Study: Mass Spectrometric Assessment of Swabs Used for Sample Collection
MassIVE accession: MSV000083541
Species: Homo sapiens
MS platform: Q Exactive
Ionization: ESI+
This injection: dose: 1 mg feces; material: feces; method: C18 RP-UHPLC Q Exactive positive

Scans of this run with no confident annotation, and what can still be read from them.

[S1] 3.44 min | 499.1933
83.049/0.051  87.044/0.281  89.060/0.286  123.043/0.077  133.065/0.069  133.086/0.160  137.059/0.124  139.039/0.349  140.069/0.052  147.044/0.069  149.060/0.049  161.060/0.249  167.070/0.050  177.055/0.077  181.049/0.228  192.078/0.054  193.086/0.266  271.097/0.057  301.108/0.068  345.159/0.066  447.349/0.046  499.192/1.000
Tentative composition C25H32NaO9+.
Annotated peaks: 499.192 C25H32NaO9+ (precursor); 301.108 C17H17O5+; 271.097 C16H15O4+; 193.086 C11H13O3+; 192.078 C11H12O3+•; 181.049 C9H9O4+; 177.055 C10H9O3+; 167.070 C9H11O3+; 161.060 C10H9O2+; 149.060 C9H9O2+; 147.044 C9H7O2+; 139.039 C7H7O3+; 137.059 C8H9O2+; 133.086 C6H13O3+; 133.065 C9H9O+; 123.043 C7H7O2+; 89.060 C4H9O2+; 87.044 C4H7O2+; 83.049 C5H7O+

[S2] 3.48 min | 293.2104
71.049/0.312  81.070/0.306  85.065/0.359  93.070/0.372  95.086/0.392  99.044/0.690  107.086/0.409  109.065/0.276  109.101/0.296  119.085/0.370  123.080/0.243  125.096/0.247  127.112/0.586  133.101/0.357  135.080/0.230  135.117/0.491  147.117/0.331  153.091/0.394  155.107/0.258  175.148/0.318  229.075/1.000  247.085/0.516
The ion is C18H29O3+.
Annotated peaks: 175.148 C13H19+; 155.107 C9H15O2+; 153.091 C9H13O2+; 147.117 C11H15+; 135.117 C10H15+; 135.080 C9H11O+; 133.101 C10H13+; 127.112 C8H15O+; 125.096 C8H13O+; 123.080 C8H11O+; 119.085 C9H11+; 109.101 C8H13+; 109.065 C7H9O+; 107.086 C8H11+; 99.044 C5H7O2+; 95.086 C7H11+; 93.070 C7H9+; 85.065 C5H9O+; 81.070 C6H9+; 71.049 C4H7O+

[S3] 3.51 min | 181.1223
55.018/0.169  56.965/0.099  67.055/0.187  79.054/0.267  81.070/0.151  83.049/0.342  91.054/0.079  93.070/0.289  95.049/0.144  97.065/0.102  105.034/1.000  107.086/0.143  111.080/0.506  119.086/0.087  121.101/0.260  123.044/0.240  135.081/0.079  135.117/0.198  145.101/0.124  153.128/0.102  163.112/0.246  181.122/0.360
The ion is C11H17O2+. May be an in-source fragment.
Annotated peaks: 181.122 C11H17O2+ (precursor); 163.112 C11H15O+ (H2O lost); 153.128 C10H17O+ (CO lost); 145.101 C11H13+ (2 H2O lost); 135.117 C10H15+ (CH2O2 lost); 135.081 C9H11O+ (C2H6O lost); 123.044 C7H7O2+ (C4H10 lost); 121.101 C9H13+ (C2H4O2 lost); 119.086 C9H11+ (C2H6O2 lost); 111.080 C7H11O+ (C4H6O lost); 107.086 C8H11+ (C3H6O2 lost); 97.065 C6H9O+ (C5H8O lost); 95.049 C6H7O+ (C5H10O lost); 93.070 C7H9+ (C4H8O2 lost); 91.054 C7H7+ (C4H10O2 lost); 83.049 C5H7O+ (C6H10O lost); 81.070 C6H9+; 79.054 C6H7+; 67.055 C5H7+; 55.018 C3H3O+

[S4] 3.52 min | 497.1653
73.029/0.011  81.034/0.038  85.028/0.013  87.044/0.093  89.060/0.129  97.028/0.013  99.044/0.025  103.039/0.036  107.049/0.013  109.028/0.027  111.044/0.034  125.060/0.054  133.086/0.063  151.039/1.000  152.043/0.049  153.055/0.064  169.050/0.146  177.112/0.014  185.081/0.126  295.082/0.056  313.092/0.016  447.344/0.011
Tentatively COc1cc(C(=O)OCC2OC(Oc3cc(OC)c(OC)c(OC)c3)C(O)C(O)C2O)ccc1O or a related isomer (C23H28O12, [M+H]+). Class: Tannins.
Annotated peaks: 295.082 C14H15O7+; 185.081 C9H13O4+; 169.050 C8H9O4+; 153.055 C8H9O3+; 151.039 C8H7O3+; 133.086 C6H13O3+; 125.060 C7H9O2+; 89.060 C4H9O2+; 87.044 C4H7O2+
Chance of each structure for C23H28O12 [M+H]+: 51% COc1cc(C(=O)OCC2OC(Oc3cc(OC)c(OC)c(OC)c3)C(O)C(O)C2O)ccc1O; 49% none of these

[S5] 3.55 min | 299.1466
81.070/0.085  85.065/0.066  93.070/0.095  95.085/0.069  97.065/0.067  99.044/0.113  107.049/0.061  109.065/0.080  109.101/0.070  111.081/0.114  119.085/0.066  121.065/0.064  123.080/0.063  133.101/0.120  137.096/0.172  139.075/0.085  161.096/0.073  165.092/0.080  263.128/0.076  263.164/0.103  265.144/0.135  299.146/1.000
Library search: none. No confident formula. Fragments with one fitting formula: 133.101 C10H13+, 119.085 C9H11+, 111.081 C7H11O+, 109.101 C8H13+, 107.049 C7H7O+, 99.044 C5H7O2+, 95.085 C7H11+, 93.070 C7H9+, 81.070 C6H9+.

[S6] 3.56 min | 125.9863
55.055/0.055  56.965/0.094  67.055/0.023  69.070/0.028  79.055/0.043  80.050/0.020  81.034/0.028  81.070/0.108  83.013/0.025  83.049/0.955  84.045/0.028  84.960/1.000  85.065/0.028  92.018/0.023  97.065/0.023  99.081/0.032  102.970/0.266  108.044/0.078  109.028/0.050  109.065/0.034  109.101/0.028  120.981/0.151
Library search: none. No confident formula.

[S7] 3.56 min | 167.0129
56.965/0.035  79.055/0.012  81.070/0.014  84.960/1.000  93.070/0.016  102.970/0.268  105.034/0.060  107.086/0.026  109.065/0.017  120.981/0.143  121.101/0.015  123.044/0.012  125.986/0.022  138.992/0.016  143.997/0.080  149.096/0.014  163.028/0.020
Reads as inorganic or metal-containing ion.

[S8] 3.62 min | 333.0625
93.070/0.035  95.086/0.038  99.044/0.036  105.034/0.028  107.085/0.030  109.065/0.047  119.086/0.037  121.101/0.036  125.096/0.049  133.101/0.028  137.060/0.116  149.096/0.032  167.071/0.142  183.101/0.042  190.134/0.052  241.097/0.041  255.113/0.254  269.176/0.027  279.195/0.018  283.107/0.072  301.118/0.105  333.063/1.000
The ion is C12H14N4NaO4S+. Class: Benzene and substituted derivatives. Another ion of the same compound would help confirm this.
Annotated peaks: 333.063 C12H14N4NaO4S+ (precursor); 167.071 C9H11O3+; 149.096 C10H13O+; 137.060 C8H9O2+; 133.101 C10H13+; 125.096 C8H13O+; 121.101 C9H13+; 119.086 C9H11+; 109.065 C7H9O+; 107.085 C8H11+; 105.034 C7H5O+; 99.044 C5H7O2+; 95.086 C7H11+; 93.070 C7H9+

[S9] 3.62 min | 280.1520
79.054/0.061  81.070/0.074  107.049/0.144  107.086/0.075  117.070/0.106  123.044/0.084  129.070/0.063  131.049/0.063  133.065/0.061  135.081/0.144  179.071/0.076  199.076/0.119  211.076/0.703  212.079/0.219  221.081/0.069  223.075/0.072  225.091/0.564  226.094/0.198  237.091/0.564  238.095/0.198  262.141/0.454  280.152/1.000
The ion is C13H23NNaO4+. Another ion of the same compound would help confirm this.

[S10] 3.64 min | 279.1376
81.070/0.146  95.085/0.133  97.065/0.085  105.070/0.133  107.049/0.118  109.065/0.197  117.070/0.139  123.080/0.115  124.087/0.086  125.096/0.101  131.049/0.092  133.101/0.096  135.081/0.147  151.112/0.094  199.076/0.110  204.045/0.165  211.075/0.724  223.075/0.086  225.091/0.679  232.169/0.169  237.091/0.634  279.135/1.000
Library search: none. Candidate ion formulas, none certain: C19H19O2+, score 0.71. If C19H19O2+: fragments: 237.091 C16H13O2+, 225.091 C15H13O2+, 223.075 C15H11O2+, 211.075 C14H11O2+, 199.076 C13H11O2+, 135.081 C9H11O+, 133.101 C10H13+, 131.049 C9H7O+, 125.096 C8H13O+, 123.080 C8H11O+, 117.070 C9H9+, 109.065 C7H9O+, 107.049 C7H7O+, 105.070 C8H9+, 97.065 C6H9O+, 95.085 C7H11+, 81.070 C6H9+. Losses from the precursor: C3H6 to 237.091, C4H8 to 223.075, C5H8 to 211.075.

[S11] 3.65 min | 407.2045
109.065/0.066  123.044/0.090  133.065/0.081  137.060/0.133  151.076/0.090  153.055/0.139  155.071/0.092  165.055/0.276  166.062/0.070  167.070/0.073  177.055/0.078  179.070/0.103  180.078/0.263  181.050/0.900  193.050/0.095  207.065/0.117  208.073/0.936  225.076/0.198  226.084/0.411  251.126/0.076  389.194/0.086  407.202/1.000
Likely formula C20H32O7 ([M+Na]+, ion C20H32NaO7+).
Annotated peaks: 407.202 C20H32NaO7+ (precursor); 389.194 C20H30NaO6+ (H2O lost); 251.126 C12H20NaO4+; 226.084 C11H14O5+•; 225.076 C11H13O5+; 208.073 C11H12O4+•; 207.065 C11H11O4+; 193.050 C10H9O4+; 181.050 C9H9O4+; 180.078 C10H12O3+•; 179.070 C10H11O3+; 177.055 C10H9O3+; 167.070 C9H11O3+; 165.055 C9H9O3+; 155.071 C8H11O3+; 153.055 C8H9O3+; 151.076 C9H11O2+; 137.060 C8H9O2+; 133.065 C9H9O+; 123.044 C7H7O2+; 109.065 C7H9O+

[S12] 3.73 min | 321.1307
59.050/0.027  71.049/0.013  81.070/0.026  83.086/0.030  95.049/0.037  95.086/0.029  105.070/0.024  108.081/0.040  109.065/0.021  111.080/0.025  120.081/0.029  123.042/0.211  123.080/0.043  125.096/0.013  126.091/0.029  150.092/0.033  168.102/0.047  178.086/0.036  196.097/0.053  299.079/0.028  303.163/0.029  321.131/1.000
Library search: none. No confident formula. Fragments with one fitting formula: 150.092 C9H12NO+, 120.081 C8H10N+, 109.065 C7H9O+, 108.081 C7H10N+, 105.070 C8H9+, 95.086 C7H11+, 83.086 C6H11+, 81.070 C6H9+, 71.049 C4H7O+, 59.050 C3H7O+.

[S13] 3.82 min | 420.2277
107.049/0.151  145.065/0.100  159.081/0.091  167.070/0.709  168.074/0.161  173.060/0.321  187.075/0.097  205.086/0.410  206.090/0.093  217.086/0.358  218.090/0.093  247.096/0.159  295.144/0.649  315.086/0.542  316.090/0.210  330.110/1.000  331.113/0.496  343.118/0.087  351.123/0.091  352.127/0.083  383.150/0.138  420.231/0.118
Tentative composition C25H30N3O3+. This scan alone may not settle the call.
Annotated peaks: 420.231 C25H30N3O3+ (precursor); 295.144 C18H19N2O2+; 247.096 C12H13N3O3+•; 217.086 C13H13O3+; 205.086 C12H13O3+; 187.075 C12H11O2+; 173.060 C11H9O2+; 167.070 C9H11O3+; 159.081 C11H11O+; 145.065 C10H9O+; 107.049 C7H7O+

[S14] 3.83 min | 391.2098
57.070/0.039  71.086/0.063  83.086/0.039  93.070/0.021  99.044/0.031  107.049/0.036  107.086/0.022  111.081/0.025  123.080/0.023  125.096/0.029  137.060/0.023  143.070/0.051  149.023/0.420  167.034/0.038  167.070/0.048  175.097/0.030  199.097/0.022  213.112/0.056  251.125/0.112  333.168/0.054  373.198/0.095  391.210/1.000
Likely formula C20H32O6 ([M+Na]+, ion C20H32NaO6+).
Annotated peaks: 391.210 C20H32NaO6+ (precursor); 373.198 C20H30NaO5+ (H2O lost); 251.125 C12H20NaO4+; 213.112 C11H17O4+; 199.097 C10H15O4+; 175.097 C8H15O4+; 167.070 C9H11O3+; 167.034 C8H7O4+; 149.023 C8H5O3+; 143.070 C7H11O3+; 137.060 C8H9O2+; 125.096 C8H13O+; 123.080 C8H11O+; 111.081 C7H11O+; 107.086 C8H11+; 107.049 C7H7O+; 99.044 C5H7O2+; 93.070 C7H9+; 83.086 C6H11+; 71.086 C5H11+; 57.070 C4H9+

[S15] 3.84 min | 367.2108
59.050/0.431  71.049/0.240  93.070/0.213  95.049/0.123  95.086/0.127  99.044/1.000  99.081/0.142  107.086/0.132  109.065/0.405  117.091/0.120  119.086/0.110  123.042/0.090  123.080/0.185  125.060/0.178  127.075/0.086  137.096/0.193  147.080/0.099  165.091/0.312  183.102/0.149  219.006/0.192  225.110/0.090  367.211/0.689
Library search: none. Candidate ion formulas, none certain: C20H31O6+, score 0.87. If C20H31O6+: assigned ions: 183.102 C10H15O3+, 165.091 C10H13O2+, 147.080 C10H11O+, 137.096 C9H13O+, 127.075 C7H11O2+, 125.060 C7H9O2+, 123.080 C8H11O+, 119.086 C9H11+, 117.091 C6H13O2+, 109.065 C7H9O+, 107.086 C8H11+, 99.081 C6H11O+, 99.044 C5H7O2+, 95.086 C7H11+, 95.049 C6H7O+, 93.070 C7H9+, 71.049 C4H7O+, 59.050 C3H7O+.

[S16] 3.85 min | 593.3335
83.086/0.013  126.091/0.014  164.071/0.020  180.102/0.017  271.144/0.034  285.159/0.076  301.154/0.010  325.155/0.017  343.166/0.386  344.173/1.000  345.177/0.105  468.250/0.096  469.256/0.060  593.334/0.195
Likely formula C33H44N4O6 ([M+H]+, ion C33H45N4O6+). Class: Tetrapyrroles and derivatives.
Annotated peaks: 593.334 C33H45N4O6+ (precursor); 469.256 C28H37O6+; 468.250 C26H34N3O5+; 344.173 C19H24N2O4+•; 343.166 C19H23N2O4+; 285.159 C17H21N2O2+
Chance of each structure for C33H44N4O6 [M+H]+: 16% CCC1=C(C)C(Cc2[nH]c(C=C3N=C(CC4NC(=O)C(C)C4CC)C(C)=C3CCC(=O)O)c(CCC(=O)O)c2C)NC1=O (in silico); 84% none of these

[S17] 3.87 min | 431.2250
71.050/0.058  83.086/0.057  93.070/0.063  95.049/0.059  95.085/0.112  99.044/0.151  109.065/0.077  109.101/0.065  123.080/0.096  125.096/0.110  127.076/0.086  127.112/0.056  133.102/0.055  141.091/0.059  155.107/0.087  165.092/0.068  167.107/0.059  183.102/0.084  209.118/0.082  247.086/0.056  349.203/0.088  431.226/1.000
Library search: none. Candidate ion formulas, none certain: C21H35O9+, score 0.30; C25H35O4S+, score 0.27. Fragments with one fitting formula: 167.107 C10H15O2+, 155.107 C9H15O2+, 141.091 C8H13O2+, 133.102 C10H13+, 127.112 C8H15O+, 127.076 C7H11O2+, 125.096 C8H13O+, 109.101 C8H13+, 109.065 C7H9O+, 95.085 C7H11+, 95.049 C6H7O+, 93.070 C7H9+, 83.086 C6H11+, 71.050 C4H7O+.

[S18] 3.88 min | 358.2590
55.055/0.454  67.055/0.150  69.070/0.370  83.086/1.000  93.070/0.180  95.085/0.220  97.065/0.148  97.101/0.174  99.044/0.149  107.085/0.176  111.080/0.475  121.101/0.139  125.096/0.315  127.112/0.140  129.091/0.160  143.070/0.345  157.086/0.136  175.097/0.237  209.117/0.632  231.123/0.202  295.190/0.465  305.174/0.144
Tentative composition C19H36NO5+. The call may need more than this one scan.
Annotated peaks: 295.190 C17H27O4+ (C2H9NO lost); 231.123 C11H19O5+; 175.097 C8H15O4+; 157.086 C8H13O3+; 143.070 C7H11O3+; 129.091 C7H13O2+; 127.112 C8H15O+; 125.096 C8H13O+; 121.101 C9H13+; 111.080 C7H11O+; 107.085 C8H11+; 99.044 C5H7O2+; 97.101 C7H13+; 97.065 C6H9O+; 95.085 C7H11+; 93.070 C7H9+; 83.086 C6H11+; 69.070 C5H9+; 67.055 C5H7+; 55.055 C4H7+

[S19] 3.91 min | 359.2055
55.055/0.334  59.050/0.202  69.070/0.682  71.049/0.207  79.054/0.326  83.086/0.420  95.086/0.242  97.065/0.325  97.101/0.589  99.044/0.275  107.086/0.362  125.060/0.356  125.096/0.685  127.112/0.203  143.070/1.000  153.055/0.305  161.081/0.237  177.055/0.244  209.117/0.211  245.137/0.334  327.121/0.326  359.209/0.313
Tentative composition C18H31O7+. This scan alone may not settle the call.
Annotated peaks: 359.209 C18H31O7+ (precursor); 245.137 C12H21O5+; 209.117 C12H17O3+; 177.055 C10H9O3+; 161.081 C7H13O4+; 153.055 C8H9O3+; 143.070 C7H11O3+; 127.112 C8H15O+; 125.096 C8H13O+; 125.060 C7H9O2+; 107.086 C8H11+; 99.044 C5H7O2+; 97.101 C7H13+; 97.065 C6H9O+; 95.086 C7H11+; 83.086 C6H11+; 79.054 C6H7+; 71.049 C4H7O+; 69.070 C5H9+; 59.050 C3H7O+; 55.055 C4H7+

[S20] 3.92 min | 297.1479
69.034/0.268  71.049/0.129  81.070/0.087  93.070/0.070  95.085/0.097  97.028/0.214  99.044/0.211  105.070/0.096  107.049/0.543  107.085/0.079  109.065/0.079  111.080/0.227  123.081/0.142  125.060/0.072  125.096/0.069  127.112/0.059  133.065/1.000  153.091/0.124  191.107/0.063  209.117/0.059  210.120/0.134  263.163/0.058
Likely formula C19H20O3 ([M+H]+, ion C19H21O3+). This scan alone may not settle the call.
Annotated peaks: 209.117 C12H17O3+ (C7H4 lost); 191.107 C12H15O2+; 153.091 C9H13O2+; 133.065 C9H9O+; 127.112 C8H15O+; 125.096 C8H13O+; 125.060 C7H9O2+; 123.081 C8H11O+; 111.080 C7H11O+; 109.065 C7H9O+; 107.085 C8H11+; 107.049 C7H7O+; 105.070 C8H9+; 99.044 C5H7O2+; 97.028 C5H5O2+; 95.085 C7H11+; 93.070 C7H9+; 81.070 C6H9+; 71.049 C4H7O+; 69.034 C4H5O+

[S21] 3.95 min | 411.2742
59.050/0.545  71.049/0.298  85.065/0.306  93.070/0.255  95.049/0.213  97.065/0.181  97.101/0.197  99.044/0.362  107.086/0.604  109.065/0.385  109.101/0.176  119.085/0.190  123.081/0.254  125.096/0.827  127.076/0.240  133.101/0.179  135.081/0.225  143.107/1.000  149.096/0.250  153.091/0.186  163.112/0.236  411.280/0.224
Likely formula C23H38O6 ([M+H]+, ion C23H39O6+). This scan alone may not settle the call.
Annotated peaks: 163.112 C11H15O+; 153.091 C9H13O2+; 149.096 C10H13O+; 143.107 C8H15O2+; 135.081 C9H11O+; 133.101 C10H13+; 127.076 C7H11O2+; 125.096 C8H13O+; 123.081 C8H11O+; 119.085 C9H11+; 109.101 C8H13+; 109.065 C7H9O+; 107.086 C8H11+; 99.044 C5H7O2+; 97.101 C7H13+; 97.065 C6H9O+; 95.049 C6H7O+; 93.070 C7H9+; 85.065 C5H9O+; 71.049 C4H7O+; 59.050 C3H7O+

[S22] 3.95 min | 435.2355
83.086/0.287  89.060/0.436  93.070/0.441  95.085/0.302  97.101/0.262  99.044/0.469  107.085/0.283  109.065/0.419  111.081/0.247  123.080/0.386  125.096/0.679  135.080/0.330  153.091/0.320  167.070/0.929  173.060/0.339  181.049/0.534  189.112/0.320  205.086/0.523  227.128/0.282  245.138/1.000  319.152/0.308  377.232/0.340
Tentative composition C22H36NaO7+. This scan alone may not settle the call.
Annotated peaks: 319.152 C16H24NaO5+; 245.138 C12H21O5+; 227.128 C12H19O4+; 205.086 C12H13O3+; 189.112 C9H17O4+; 181.049 C9H9O4+; 173.060 C11H9O2+; 167.070 C9H11O3+; 153.091 C9H13O2+; 135.080 C9H11O+; 125.096 C8H13O+; 123.080 C8H11O+; 111.081 C7H11O+; 109.065 C7H9O+; 107.085 C8H11+; 99.044 C5H7O2+; 97.101 C7H13+; 95.085 C7H11+; 93.070 C7H9+; 89.060 C4H9O2+; 83.086 C6H11+
